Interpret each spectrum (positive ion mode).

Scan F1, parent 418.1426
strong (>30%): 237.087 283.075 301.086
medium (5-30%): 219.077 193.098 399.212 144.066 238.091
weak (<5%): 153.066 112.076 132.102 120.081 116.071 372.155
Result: Low-mass fragments fit 144.066 C6H10NO3+. Candidate ion formulas, none certain: C20H24N3O5S+ 0.20. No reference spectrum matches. Observed at 3.6 min.

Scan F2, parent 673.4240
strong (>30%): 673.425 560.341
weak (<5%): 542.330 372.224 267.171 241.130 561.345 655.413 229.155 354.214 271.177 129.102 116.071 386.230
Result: Low-mass fragments fit 116.071 C5H10NO2+. No confident formula. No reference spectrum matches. Observed at 3.6 min.

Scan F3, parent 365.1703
strong (>30%): 206.082 [C11H12NO3+] 268.134 [C17H18NO2+ (loss of CH7NO4)]
medium (5-30%): 102.055 [C4H8NO2+] 321.145 [C16H21N2O5+ (loss of C2H4O)] 275.139 [C15H19N2O3+ (loss of C3H6O3)] 160.076 [C10H10NO+] 105.034 [C7H5O+] 207.085
weak (<5%): 220.097 [C12H14NO3+] 269.137 274.086 218.118 229.134 144.045
Result: Best ion formula, uncertain: C18H25N2O6+. A better scan would help confirm this. Observed at 4.5 min.

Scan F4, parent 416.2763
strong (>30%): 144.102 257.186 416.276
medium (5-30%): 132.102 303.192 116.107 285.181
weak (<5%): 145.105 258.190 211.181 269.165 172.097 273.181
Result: Low-mass fragments fit 144.102 C7H14NO2+, 132.102 C6H14NO2+, 116.107 C6H14NO+. Candidate ion formulas, none certain: C20H38N3O6+ 0.44. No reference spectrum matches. Observed at 4.5 min.

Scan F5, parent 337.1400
strong (>30%): 293.150 [C15H21N2O4+ (loss of CO2)] 291.134 [C15H19N2O4+ (loss of CH2O2)] 337.140 [C16H21N2O6+ precursor]
medium (5-30%): 247.144 [C14H19N2O2+ (loss of C2H2O4)] 144.066 [C6H10NO3+] 176.071 [C10H10NO2+] 178.086 [C10H12NO2+] 221.092 [C11H13N2O3+] 294.153 192.089 114.055 [C5H8NO2+] 245.128 [C14H17N2O2+ (loss of C2H4O4)] 116.071 [C5H10NO2+] 120.081
Result: Best ion formula, uncertain: C16H21N2O6+. Observed at 3.2 min.

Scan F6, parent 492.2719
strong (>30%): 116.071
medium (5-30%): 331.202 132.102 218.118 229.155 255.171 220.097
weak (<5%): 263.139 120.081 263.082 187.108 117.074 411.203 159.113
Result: Low-mass fragments fit 132.102 C6H14NO2+, 116.071 C5H10NO2+. No confident formula. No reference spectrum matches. Observed at 3.4 min.

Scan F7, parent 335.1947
strong (>30%): 335.194 [C16H28N2NaO4+ precursor] 222.110 [C10H17NNaO3+]
weak (<5%): 204.100 [C10H15NNaO2+] 262.180 [C16H24NO2+ (loss of H4NNaO2)] 113.060 [C6H9O2+] 223.114 120.081 238.142 [C11H21NNaO3+ (loss of C5H7NO)] 241.050 105.034 [C7H5O+] 123.080 115.075 138.053 290.175
Result: Best ion formula, uncertain: C16H28N2NaO4+. Observed at 4.2 min.

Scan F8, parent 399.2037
strong (>30%): 264.135 [C13H18N3O3+]
medium (5-30%): 325.155 [C19H21N2O3+ (loss of C2H6N2O)] 282.145 [C13H20N3O4+] 211.108 [C10H15N2O3+] 265.138 279.150 [C18H19N2O+] 153.066 [C7H9N2O2+]
weak (<5%): 132.102 [C6H14NO2+] 189.124 206.081 120.081 326.158 268.129 156.066
Result: Best ion formula, uncertain: C21H27N4O4+. Observed at 3.3 min.

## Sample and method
Organism: Rhodococcus sp. OK519
Mass spectrometer: Q Exactive
Study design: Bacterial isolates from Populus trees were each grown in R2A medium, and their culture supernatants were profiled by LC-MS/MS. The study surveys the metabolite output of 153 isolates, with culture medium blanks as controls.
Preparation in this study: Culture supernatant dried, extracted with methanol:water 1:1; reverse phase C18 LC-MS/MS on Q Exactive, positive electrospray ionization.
Medium: R2A
Strain: Rhodococcus sp. OK519
Extract: methanol-water (1:1)
Method: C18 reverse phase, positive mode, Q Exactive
Material: culture supernatant
Project: Populus trees 153 microbial isolates
MassIVE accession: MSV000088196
